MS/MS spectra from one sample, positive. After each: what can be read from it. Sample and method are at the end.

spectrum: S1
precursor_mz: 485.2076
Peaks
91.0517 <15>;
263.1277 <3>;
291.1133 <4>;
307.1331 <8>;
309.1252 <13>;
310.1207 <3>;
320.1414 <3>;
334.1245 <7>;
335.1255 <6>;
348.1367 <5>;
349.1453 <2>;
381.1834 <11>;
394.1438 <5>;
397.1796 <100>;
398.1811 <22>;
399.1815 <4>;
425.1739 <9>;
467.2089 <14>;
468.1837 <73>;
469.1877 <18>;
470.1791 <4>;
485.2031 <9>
Ion formula probably C24H29N4O7+. RT = 13.1 min.
Assigned peaks: 91.0517 = C2H7N2O2+ | 291.1133 = C18H15N2O2+ | 307.1331 = C20H19O3+ | 348.1367 = C20H18N3O3+ | 381.1834 = C22H25N2O4+ | 397.1796 = C22H25N2O5+ | 425.1739 = C23H25N2O6+ | 485.2031 = C24H29N4O7+ precursor

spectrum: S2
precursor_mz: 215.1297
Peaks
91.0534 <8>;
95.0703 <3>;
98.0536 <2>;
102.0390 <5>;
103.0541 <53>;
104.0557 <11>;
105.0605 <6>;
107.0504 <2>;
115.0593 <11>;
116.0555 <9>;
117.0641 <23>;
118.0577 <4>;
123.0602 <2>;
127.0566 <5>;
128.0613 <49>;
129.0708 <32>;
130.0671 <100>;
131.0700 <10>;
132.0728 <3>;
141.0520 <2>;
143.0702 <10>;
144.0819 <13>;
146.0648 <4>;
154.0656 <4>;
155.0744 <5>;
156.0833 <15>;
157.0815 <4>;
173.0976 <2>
Tentative formulas, best first: C12H15N4+ (53% of fragment height). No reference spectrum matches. RT = 12.5 min

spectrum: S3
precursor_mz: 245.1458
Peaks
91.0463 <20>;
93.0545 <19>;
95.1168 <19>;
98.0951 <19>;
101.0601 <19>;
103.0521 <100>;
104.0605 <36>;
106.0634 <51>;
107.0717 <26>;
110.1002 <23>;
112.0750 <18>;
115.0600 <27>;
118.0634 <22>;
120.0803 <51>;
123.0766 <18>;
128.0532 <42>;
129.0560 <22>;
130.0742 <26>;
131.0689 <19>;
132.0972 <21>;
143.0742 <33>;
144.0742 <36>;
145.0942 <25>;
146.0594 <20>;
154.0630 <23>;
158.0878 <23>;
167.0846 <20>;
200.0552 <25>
Fragments with one fitting formula: 98.0951 C6H12N+, 93.0545 C3H9O3+. No formula scored well. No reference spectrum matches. RT = 12.3 min

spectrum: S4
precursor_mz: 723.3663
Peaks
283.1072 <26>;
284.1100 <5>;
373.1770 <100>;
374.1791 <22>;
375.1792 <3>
No formula scored well. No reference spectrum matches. RT = 12.8 min

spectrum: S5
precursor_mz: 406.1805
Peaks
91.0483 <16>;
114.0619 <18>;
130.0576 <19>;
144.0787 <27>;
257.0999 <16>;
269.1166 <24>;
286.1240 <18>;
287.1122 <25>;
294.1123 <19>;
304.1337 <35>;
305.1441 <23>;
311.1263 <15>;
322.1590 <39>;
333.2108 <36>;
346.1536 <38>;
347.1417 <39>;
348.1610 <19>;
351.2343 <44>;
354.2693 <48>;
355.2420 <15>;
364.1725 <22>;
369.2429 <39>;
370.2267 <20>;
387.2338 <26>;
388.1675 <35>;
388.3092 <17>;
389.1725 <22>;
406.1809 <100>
Precursor loses H2O to 388.1675. No formula scored well. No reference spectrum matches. RT = 12.6 min

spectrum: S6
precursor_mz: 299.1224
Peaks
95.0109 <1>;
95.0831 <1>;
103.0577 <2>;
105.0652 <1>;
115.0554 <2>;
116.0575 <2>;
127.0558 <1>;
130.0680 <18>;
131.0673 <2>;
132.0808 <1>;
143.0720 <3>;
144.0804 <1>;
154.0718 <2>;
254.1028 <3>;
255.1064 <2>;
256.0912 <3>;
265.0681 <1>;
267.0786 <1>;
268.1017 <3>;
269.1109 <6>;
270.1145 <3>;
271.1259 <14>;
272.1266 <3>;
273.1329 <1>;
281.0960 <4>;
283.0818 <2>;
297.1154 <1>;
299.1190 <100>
Precursor loses CO to 271.1259, CH2O to 269.1109. Tentative formulas, best first: C17H19N2OS+ (63% of fragment height). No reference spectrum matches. RT = 12.2 min

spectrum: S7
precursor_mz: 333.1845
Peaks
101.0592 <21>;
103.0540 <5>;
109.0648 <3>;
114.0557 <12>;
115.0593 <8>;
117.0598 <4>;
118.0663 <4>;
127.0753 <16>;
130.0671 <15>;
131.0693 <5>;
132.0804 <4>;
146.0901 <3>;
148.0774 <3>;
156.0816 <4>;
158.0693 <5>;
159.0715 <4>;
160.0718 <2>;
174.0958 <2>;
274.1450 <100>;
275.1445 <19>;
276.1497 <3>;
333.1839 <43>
Fragments with one fitting formula: 114.0557 C5H8NO2+. Tentative formulas, best first: C15H29N2O4S+ (97% of fragment height). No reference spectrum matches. RT = 12.7 min

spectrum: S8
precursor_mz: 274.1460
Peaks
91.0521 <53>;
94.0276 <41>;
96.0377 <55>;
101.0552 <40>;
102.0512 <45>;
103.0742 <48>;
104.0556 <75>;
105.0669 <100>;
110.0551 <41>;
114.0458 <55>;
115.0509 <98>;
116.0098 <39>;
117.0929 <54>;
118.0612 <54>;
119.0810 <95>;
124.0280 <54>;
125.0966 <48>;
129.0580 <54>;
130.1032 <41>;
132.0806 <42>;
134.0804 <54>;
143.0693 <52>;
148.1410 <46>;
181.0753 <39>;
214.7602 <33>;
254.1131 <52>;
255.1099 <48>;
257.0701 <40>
Fragments with one fitting formula: 134.0804 C5H12NO3+, 117.0929 C6H13O2+. No formula scored well. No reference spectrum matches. RT = 12.7 min

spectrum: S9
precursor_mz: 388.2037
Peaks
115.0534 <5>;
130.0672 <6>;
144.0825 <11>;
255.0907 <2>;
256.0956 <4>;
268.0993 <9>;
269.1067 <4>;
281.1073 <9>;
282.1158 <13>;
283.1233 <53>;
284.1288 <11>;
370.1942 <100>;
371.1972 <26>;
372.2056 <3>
Precursor loses H2O to 370.1942. Tentative formulas, best first: C21H27FN3O3+ (93% of fragment height); C22H31NO3P+ (93% of fragment height). The first would be C21H26FN3O3 as [M+H]+. Under C21H27FN3O3+: assigned ions: 370.1942 C21H25FN3O2+, 283.1233 C17H16FN2O+, 269.1067 C16H14FN2O+, 268.0993 C16H14NO3+, 256.0956 C15H14NO3+, 115.0534 C9H7+. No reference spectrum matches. RT = 12.4 min

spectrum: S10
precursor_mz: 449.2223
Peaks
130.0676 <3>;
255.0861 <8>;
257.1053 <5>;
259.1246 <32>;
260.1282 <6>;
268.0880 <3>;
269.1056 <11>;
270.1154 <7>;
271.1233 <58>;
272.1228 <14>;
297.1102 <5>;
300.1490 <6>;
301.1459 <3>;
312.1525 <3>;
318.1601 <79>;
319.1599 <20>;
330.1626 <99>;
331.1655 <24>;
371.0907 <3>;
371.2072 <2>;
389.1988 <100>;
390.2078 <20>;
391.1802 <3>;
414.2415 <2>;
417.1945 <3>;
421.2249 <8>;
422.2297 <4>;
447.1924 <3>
Precursor loses C2H4O2 to 389.1988. Tentative formulas, best first: C22H33N4O4S+ (96% of fragment height); C25H29N4O4+ (96% of fragment height). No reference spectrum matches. RT = 13.1 min

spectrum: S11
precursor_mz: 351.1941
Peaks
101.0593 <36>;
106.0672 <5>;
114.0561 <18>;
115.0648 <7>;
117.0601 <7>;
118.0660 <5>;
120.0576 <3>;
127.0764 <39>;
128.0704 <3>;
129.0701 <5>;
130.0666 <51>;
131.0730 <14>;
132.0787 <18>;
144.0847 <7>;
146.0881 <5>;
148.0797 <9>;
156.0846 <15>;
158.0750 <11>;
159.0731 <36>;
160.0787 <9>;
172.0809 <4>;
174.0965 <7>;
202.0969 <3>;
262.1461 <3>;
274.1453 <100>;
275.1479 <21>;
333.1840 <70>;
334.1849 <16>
Precursor loses H2O to 333.1840. Fragments with one fitting formula: 114.0561 C5H8NO2+. No formula scored well. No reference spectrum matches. RT = 12.7 min

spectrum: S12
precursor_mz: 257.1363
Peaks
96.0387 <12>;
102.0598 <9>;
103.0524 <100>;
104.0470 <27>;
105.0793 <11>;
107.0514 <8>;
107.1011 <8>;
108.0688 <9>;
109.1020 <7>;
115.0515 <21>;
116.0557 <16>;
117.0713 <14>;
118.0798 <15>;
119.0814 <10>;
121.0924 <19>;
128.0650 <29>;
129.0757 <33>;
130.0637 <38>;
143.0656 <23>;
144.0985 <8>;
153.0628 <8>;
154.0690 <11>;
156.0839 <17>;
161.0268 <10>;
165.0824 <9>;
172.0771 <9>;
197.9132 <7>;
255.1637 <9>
Fragments with one fitting formula: 109.1020 C8H13+. No formula scored well. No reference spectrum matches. RT = 13.2 min

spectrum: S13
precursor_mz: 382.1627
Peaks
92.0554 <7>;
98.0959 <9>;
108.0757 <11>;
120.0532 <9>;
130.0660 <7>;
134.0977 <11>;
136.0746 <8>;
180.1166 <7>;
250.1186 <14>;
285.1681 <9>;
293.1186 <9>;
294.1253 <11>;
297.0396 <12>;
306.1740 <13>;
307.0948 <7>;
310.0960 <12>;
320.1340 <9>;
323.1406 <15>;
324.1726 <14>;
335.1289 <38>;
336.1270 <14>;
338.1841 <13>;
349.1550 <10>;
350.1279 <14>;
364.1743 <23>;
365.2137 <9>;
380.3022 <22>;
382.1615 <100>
Precursor loses C5H8O4 to 250.1186. Fragments with one fitting formula: 98.0959 C6H12N+. No formula scored well. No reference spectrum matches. RT = 13.4 min

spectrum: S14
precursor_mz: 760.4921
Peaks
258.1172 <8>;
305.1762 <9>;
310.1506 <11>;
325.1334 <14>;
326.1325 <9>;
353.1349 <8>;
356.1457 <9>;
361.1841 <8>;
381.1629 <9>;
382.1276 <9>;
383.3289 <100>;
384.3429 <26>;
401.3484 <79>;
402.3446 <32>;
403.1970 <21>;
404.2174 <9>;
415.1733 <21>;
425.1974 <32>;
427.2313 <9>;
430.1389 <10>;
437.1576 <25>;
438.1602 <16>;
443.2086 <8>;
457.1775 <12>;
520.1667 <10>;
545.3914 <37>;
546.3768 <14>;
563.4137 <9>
Ion formula probably C39H70NO13+. This scan alone may not settle the call. RT = 13.5 min.
Assigned peaks: 258.1172 = C8H20NO8+ | 305.1762 = C18H25O4+ | 310.1506 = C12H24NO8+ | 381.1629 = C30H21+ | 383.3289 = C27H43O+ | 403.1970 = C19H31O9+ | 404.2174 = C15H34NO11+ | 425.1974 = C18H33O11+ | 427.2313 = C22H35O8+ | 438.1602 = C17H28NO12+ | 443.2086 = C18H35O12+

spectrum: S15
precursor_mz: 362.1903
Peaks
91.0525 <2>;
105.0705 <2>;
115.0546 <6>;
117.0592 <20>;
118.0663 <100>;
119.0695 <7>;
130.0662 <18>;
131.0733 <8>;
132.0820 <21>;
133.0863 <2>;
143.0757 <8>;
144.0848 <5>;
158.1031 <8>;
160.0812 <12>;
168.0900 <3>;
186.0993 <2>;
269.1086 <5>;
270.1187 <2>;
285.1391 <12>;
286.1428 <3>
Tentative formulas, best first: C19H28N3O2S+ (90% of fragment height). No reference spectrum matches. RT = 13.6 min

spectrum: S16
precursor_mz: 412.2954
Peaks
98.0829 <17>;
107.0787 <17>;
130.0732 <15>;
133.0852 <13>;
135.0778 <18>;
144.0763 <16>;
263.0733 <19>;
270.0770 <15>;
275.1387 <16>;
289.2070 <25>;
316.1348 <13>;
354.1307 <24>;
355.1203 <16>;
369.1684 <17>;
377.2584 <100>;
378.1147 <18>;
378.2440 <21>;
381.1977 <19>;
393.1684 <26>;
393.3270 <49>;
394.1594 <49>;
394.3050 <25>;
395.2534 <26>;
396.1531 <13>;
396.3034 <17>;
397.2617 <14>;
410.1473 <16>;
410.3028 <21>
Precursor loses H2O + NH3 to 377.2584. No formula scored well. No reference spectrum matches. RT = 12.8 min

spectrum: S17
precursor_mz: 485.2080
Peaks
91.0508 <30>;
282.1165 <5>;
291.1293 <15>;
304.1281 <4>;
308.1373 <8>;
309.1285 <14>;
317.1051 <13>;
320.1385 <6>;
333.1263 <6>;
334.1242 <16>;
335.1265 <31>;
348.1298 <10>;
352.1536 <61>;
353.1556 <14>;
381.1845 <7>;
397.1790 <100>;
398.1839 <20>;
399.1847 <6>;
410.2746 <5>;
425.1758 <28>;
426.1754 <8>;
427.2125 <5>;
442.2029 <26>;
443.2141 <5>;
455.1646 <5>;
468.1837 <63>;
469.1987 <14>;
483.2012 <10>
Precursor loses NH3 to 468.1837, HNCO to 442.2029. Tentative formulas, best first: C21H33N4O7S+ (92% of fragment height); C20H34N2NaO10+ (96% of fragment height). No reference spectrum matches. RT = 12.5 min

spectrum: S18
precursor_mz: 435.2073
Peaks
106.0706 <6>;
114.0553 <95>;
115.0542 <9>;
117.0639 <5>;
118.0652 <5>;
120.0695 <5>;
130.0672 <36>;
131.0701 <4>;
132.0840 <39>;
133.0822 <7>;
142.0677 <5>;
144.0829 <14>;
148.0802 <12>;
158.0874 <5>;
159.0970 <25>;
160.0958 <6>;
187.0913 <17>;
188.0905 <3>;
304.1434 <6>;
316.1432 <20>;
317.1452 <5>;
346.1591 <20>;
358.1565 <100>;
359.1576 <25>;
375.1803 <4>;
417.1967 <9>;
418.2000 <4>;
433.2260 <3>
Tentative formulas, best first: C21H31N4O4S+ (91% of fragment height). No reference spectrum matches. RT = 12.8 min

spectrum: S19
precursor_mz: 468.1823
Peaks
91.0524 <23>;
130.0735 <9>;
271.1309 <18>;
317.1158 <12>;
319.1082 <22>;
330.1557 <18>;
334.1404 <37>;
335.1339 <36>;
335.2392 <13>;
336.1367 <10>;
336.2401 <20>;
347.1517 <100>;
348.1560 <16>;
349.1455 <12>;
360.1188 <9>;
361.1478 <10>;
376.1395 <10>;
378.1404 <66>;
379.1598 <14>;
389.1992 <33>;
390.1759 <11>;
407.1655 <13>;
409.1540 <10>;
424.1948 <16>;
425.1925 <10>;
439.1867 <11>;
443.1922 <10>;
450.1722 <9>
Precursor loses CO2 to 424.1948. Tentative formulas, best first: C21H30N3O7S+ (88% of fragment height). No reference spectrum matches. RT = 13.1 min

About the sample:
Species: Micromonospora craterilacus
Acquired on: micrOTOF-Q II
Preparation in this study: Cultivation in A1 liquid medium, ethyl acetate extraction, LC-MS on micrOTOF-Q II.
Sample metadata: material: culture extract; extract: ethyl acetate; medium: A1 liquid medium
Project: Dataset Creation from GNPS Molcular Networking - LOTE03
Keywords: Marine, Bacteria
